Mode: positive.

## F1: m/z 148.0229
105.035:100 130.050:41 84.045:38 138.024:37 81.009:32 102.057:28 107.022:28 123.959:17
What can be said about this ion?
Unknown. Eluted at 71 s.

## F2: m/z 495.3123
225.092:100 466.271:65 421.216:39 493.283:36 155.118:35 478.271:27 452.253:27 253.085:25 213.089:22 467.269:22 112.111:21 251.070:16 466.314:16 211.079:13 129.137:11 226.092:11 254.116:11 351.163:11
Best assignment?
Small ions: 112.111 C7H14N+. Eluted at 143 s.

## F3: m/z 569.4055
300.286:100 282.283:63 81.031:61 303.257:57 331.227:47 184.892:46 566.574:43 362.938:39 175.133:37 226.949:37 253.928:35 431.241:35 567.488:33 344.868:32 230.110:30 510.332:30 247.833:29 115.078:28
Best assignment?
Losses from the precursor: C3H9N to 510.332. Eluted at 516 s.

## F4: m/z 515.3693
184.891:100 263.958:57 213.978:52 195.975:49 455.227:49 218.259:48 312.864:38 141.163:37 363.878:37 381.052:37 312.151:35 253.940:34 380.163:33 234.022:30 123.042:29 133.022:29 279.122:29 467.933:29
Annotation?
Small ions: 141.163 C10H21+. Eluted at 558 s.

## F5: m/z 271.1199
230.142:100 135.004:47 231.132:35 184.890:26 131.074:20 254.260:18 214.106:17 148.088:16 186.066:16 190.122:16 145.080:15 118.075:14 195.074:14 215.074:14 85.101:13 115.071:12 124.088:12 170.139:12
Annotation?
Small ions: 85.101 C6H13+. Eluted at 571 s.

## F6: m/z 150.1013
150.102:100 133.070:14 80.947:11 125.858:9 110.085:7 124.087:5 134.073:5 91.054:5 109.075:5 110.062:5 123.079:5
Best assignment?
Tentative composition C8H12N3+. A better scan would help confirm this. Eluted at 598 s.

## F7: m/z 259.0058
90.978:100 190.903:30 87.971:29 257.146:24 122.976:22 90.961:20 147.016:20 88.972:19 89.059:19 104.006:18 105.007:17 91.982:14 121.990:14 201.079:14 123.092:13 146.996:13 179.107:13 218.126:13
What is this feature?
Not annotated. Eluted at 618 s.

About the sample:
Sample origin: Homo sapiens
Instrument: impact
Preparation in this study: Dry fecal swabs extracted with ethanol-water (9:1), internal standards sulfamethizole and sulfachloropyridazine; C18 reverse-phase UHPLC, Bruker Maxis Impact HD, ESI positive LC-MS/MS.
Clinical group: healthy
Extract: ethanol-water (9:1)
Method: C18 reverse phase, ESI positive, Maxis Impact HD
Material: feces
Time: day 0
Study: Malawi Legume Study
MassIVE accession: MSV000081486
